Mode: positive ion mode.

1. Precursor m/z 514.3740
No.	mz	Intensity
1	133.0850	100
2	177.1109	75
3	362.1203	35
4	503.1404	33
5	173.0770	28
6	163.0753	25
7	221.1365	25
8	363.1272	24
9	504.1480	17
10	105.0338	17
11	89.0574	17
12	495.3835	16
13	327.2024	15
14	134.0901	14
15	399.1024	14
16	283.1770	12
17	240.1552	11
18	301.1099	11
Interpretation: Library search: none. No formula scored well. RT 7.2 min.

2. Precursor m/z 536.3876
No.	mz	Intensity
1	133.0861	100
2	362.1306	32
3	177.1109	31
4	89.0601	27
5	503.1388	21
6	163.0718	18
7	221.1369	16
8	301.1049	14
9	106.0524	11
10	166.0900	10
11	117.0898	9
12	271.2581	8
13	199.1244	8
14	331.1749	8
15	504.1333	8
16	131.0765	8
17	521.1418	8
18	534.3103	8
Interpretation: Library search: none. No formula scored well. Low-mass fragments fit 133.0861 C6H13O3+, 89.0601 C4H9O2+. RT 7.2 min.

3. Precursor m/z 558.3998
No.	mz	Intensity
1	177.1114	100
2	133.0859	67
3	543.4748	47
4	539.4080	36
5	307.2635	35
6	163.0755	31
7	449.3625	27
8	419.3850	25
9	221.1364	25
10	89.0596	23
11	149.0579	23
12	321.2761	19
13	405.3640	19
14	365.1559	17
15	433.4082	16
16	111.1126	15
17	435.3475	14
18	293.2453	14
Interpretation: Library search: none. No formula scored well. Low-mass fragments fit 133.0859 C6H13O3+, 89.0596 C4H9O2+. RT 7.2 min.

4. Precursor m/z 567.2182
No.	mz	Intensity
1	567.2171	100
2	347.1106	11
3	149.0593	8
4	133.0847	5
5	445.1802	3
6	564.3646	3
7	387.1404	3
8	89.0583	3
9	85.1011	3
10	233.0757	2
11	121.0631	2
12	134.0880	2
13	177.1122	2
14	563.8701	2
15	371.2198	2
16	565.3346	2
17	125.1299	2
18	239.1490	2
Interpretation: Best ion formula, uncertain: C29H36NaO10+. Confidence 0.83. RT 7.2 min.
Peak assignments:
- 85.1011 = C6H13+
- 133.0847 = C6H13O3+
- 149.0593 = C9H9O2+
- 177.1122 = C8H17O4+
- 239.1490 = C10H23O6+
- 387.1404 = C19H24NaO7+
- 445.1802 = C22H30NaO8+
- 567.2171 = C29H36NaO10+ (precursor)

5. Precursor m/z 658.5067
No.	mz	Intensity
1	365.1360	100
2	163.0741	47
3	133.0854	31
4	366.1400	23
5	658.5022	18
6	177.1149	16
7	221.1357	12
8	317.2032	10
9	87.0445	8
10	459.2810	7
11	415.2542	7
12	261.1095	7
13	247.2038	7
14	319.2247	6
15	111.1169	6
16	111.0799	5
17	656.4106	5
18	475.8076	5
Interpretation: Best ion formula, uncertain: C33H72NO11+. Some main peaks are unassigned, so the spectrum may be mixed. RT 7.2 min.

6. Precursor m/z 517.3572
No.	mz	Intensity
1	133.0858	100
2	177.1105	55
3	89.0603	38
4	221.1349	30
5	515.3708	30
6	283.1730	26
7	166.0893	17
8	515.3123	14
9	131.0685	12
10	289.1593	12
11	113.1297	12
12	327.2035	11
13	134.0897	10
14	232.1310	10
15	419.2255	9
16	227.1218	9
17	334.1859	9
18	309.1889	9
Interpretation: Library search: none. No formula scored well. Low-mass fragments fit 133.0858 C6H13O3+, 89.0603 C4H9O2+. RT 7.3 min.

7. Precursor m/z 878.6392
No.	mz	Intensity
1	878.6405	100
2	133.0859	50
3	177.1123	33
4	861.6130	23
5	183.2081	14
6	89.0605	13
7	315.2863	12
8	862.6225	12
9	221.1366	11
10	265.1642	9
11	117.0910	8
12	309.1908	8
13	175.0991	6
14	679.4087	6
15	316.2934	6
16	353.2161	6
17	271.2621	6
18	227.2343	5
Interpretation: Ion C43H92NO16+, likely [M+NH4]+ of C43H88O16; structure open. Confidence 0.71. RT 7.3 min.
Peak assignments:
- 117.0910 = C6H13O2+
- 133.0859 = C6H13O3+
- 175.0991 = C11H13NO+•
- 177.1123 = C8H17O4+
- 221.1366 = C10H21O5+
- 265.1642 = C12H25O6+
- 271.2621 = C17H35O2+
- 309.1908 = C14H29O7+
- 353.2161 = C16H33O8+
- 679.4087 = C30H63O16+
- 861.6130 = C43H89O16+ (loss of NH3)
- 878.6405 = C43H92NO16+ (precursor)
Chance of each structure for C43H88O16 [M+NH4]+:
- CCCCCCCCCCCCCOCCOCCOCCOCCOCCOCCOCCOCCOCCOCCOCCOCCOCCOCCOCCO, p=42%
- CC(C)CCCCCCCCCCOCCOCCOCCOCCOCCOCCOCCOCCOCCOCCOCCOCCOCCOCCOCCO, p=7%
- not listed, p=51%

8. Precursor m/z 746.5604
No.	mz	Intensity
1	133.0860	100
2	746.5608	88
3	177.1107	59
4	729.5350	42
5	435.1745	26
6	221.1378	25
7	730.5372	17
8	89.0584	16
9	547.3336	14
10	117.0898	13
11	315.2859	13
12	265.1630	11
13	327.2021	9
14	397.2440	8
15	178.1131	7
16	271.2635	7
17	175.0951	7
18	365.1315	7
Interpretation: Best ion formula, uncertain: C37H80NO13+. Confidence 0.53. RT 7.3 min.
Peak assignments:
- 117.0898 = C6H13O2+
- 133.0860 = C6H13O3+
- 175.0951 = C8H15O4+
- 177.1107 = C8H17O4+
- 221.1378 = C10H21O5+
- 265.1630 = C12H25O6+
- 271.2635 = C17H35O2+
- 327.2021 = C14H31O8+
- 547.3336 = C24H51O13+
- 729.5350 = C37H77O13+ (loss of NH3)
- 746.5608 = C37H80NO13+ (precursor)
Chance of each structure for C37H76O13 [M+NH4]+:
- CCCCCCCCCCCCCOCCOCCOCCOCCOCCOCCOCCOCCOCCOCCOCCOCCO, p=28%
- CC(C)CCCCCCCCCCOCCOCCOCCOCCOCCOCCOCCOCCOCCOCCOCCOCCO, p=4%
- CCCCCCC(CCCCC)COCCOCCOCCOCCOCCOCCOCCOCCOCCOCCOCCOCCO, p=3%
- not listed, p=65%

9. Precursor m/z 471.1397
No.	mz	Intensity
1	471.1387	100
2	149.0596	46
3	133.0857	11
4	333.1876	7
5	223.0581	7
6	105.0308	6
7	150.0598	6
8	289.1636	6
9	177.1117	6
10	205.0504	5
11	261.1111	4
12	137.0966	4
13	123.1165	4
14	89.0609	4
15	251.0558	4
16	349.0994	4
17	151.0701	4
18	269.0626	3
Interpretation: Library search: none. No formula scored well. Low-mass fragments fit 133.0857 C6H13O3+, 123.1165 C9H15+. RT 7.3 min.

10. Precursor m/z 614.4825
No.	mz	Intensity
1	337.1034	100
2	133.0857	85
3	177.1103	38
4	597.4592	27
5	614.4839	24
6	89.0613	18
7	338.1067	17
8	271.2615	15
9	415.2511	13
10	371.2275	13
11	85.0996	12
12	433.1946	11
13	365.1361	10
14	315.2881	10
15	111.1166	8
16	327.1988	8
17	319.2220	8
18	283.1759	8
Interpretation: Ion C31H68NO10+, likely [M+NH4]+ of C31H64O10; structure open. RT 7.3 min.

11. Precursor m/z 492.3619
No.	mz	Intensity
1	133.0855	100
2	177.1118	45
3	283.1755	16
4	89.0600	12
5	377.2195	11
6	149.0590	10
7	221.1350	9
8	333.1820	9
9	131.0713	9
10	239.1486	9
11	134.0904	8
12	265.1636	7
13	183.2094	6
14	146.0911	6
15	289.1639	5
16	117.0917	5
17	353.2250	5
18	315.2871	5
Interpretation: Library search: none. No formula scored well. Low-mass fragments fit 133.0855 C6H13O3+, 89.0600 C4H9O2+. RT 7.3 min.

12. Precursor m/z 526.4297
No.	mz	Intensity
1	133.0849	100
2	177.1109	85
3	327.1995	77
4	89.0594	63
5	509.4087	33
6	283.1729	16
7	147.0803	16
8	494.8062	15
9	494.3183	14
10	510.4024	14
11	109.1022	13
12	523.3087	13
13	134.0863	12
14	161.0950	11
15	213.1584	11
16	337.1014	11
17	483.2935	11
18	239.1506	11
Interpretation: Best ion formula, uncertain: C27H60NO8+. Confidence 0.63. RT 7.3 min.
Peak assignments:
- 147.0803 = C10H11O+
- 161.0950 = C11H13O+
- 239.1506 = C13H21NO3+•
- 283.1729 = C12H27O7+
- 327.1995 = C14H31O8+

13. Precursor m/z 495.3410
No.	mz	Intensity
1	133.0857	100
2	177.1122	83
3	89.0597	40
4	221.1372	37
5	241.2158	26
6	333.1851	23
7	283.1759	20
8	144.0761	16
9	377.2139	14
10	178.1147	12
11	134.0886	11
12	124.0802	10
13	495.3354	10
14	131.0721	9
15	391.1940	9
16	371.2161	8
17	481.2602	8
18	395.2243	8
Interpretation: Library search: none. Candidate ion formulas, none certain: C27H47N2O6+, score 0.22. Low-mass fragments fit 144.0761 C5H10N3O2+, 133.0857 C6H13O3+, 89.0597 C4H9O2+. RT 7.4 min.

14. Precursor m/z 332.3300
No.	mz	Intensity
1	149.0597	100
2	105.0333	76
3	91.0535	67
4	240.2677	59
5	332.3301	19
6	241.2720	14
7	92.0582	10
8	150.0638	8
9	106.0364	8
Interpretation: Best ion formula, uncertain: C23H42N+. A better scan would help confirm this. Some main peaks are unassigned, so the spectrum may be mixed. RT 7.4 min.

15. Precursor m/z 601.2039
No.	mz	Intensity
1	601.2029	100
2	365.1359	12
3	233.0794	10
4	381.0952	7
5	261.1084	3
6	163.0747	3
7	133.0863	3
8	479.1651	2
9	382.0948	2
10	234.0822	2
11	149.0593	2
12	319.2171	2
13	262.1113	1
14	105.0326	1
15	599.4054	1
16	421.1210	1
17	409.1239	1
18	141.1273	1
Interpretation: Best ion formula, uncertain: C32H34NaO10+. A better scan would help confirm this. Confidence 0.81. RT 7.4 min.
Peak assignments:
- 105.0326 = C7H5O+
- 133.0863 = C6H13O3+
- 141.1273 = C9H17O+
- 149.0593 = C9H9O2+
- 163.0747 = C10H11O2+
- 233.0794 = C13H13O4+
- 261.1084 = C13H18NaO4+
- 409.1239 = C21H22NaO7+
- 479.1651 = C25H28NaO8+
- 601.2029 = C32H34NaO10+ (precursor)

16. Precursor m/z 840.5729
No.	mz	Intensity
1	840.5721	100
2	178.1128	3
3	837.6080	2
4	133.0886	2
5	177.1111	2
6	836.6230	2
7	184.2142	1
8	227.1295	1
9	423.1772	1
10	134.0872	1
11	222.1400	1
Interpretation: Best ion formula, uncertain: C46H83NO10P+. A better scan would help confirm this. RT 7.4 min.

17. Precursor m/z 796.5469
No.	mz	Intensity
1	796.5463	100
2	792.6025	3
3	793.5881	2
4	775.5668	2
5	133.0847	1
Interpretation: Best ion formula, uncertain: C44H79NO9P+. A better scan would help confirm this. RT 7.4 min.

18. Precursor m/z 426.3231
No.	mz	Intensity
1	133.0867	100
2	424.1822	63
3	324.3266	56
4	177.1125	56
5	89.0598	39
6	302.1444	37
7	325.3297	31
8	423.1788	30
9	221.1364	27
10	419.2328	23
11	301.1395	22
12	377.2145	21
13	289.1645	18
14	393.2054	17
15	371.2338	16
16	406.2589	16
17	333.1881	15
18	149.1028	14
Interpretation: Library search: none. No formula scored well. Low-mass fragments fit 89.0598 C4H9O2+. RT 7.4 min.

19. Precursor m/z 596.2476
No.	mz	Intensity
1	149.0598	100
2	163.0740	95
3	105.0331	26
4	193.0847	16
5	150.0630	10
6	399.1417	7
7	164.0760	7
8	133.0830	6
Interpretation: Ion C32H38NO10+, likely [M+NH4]+ of C32H34O10; structure open. Confidence 0.89. RT 7.5 min.
Peak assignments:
- 105.0331 = C7H5O+
- 149.0598 = C9H9O2+
- 163.0740 = C10H11O2+
- 193.0847 = C11H13O3+
- 399.1417 = C22H23O7+

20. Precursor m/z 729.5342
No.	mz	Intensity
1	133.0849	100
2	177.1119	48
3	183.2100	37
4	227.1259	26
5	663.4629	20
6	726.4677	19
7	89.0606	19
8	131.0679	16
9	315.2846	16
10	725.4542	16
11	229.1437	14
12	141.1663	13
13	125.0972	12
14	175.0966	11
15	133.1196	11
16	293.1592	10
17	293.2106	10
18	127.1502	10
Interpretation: Ion C37H77O13+, likely [M+H]+ of C37H76O13; structure open. Confidence 0.75. RT 7.5 min.
Peak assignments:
- 133.0849 = C6H13O3+
- 175.0966 = C8H15O4+
- 177.1119 = C8H17O4+
- 183.2100 = C13H27+
- 227.1259 = C12H19O4+
- 229.1437 = C12H21O4+
- 293.1592 = C13H25O7+
- 293.2106 = C18H29O3+
- 663.4629 = C35H67O11+ (loss of C2H10O2)
Chance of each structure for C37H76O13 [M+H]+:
- CCCCCCCCCCCCCOCCOCCOCCOCCOCCOCCOCCOCCOCCOCCOCCOCCO, p=10%
- CC(C)CCCCCCCCCCOCCOCCOCCOCCOCCOCCOCCOCCOCCOCCOCCOCCO, p=6%
- not listed, p=84%

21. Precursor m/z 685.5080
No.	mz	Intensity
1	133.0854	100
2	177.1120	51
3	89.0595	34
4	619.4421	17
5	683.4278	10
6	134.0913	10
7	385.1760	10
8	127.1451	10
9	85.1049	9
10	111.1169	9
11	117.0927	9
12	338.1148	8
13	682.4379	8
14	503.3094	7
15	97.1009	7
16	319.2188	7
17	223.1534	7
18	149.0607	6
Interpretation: Best ion formula, uncertain: C35H73O12+. Likely class: Organooxygen compounds. Confidence 0.63. RT 7.5 min.
Peak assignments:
- 89.0595 = C4H9O2+
- 97.1009 = C7H13+
- 111.1169 = C8H15+
- 133.0854 = C6H13O3+
- 177.1120 = C8H17O4+
- 223.1534 = C10H23O5+
- 619.4421 = C33H63O10+ (loss of C2H10O2)
Chance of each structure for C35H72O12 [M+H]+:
- CCCCCCCCCCCCCOCCOCCOCCOCCOCCOCCOCCOCCOCCOCCOCCO, p=14%
- not listed, p=86%

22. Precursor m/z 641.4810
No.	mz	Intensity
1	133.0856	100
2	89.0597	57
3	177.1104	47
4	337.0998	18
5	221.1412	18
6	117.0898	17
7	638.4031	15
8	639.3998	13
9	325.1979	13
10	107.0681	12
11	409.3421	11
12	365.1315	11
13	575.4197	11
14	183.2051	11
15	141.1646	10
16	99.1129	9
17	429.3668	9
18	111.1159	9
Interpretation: Ion C33H69O11+, likely [M+H]+ of C33H68O11; structure open. RT 7.6 min.

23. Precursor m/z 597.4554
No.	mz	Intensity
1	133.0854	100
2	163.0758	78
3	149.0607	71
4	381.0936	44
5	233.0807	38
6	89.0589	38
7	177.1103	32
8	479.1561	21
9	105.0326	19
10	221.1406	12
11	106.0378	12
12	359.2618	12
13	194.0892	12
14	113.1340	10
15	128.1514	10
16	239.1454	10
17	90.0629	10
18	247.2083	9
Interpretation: Ion C31H65O10+, likely [M+H]+ of C31H64O10; structure open. RT 7.6 min.

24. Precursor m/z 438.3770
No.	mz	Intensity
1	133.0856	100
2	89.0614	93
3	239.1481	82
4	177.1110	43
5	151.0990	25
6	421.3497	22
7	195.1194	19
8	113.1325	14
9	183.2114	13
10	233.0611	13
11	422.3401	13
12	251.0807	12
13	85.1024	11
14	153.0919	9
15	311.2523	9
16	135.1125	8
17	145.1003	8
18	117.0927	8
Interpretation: Best ion formula, uncertain: C23H52NO6+. Likely class: Organooxygen compounds. Confidence 0.64. RT 7.6 min.
Peak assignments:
- 113.1325 = C8H17+
- 145.1003 = C11H13+
- 151.0990 = C9H13NO+•
- 239.1481 = C10H23O6+
- 421.3497 = C23H49O6+ (loss of NH3)

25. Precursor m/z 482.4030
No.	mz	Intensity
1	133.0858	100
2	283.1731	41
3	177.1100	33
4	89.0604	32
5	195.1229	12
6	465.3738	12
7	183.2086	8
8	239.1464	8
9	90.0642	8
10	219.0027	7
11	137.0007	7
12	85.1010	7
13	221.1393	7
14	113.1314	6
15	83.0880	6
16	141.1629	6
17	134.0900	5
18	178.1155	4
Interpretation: Ion C25H56NO7+, likely [M+NH4]+ of C25H52O7; structure open. Likely class: Organooxygen compounds. A better scan would help confirm this. Confidence 0.92. RT 7.6 min.
Peak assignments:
- 85.1010 = C6H13+
- 113.1314 = C8H17+
- 141.1629 = C10H21+
- 195.1229 = C8H19O5+
- 283.1731 = C12H27O7+
Chance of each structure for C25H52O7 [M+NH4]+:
- CCCCCCCCCCCCCOCCOCCOCCOCCOCCOCCO, p=16%
- CC(C)CCCCCCCCCCOCCOCCOCCOCCOCCOCCO, p=12%
- not listed, p=72%

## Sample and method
Organism: Homo sapiens
Mass spectrometer: maXis
Study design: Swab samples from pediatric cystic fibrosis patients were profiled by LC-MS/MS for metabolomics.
Clinical group: pediatric cystic fibrosis
Method: maXis LC-MS/MS
Title: Pediatric CF samples
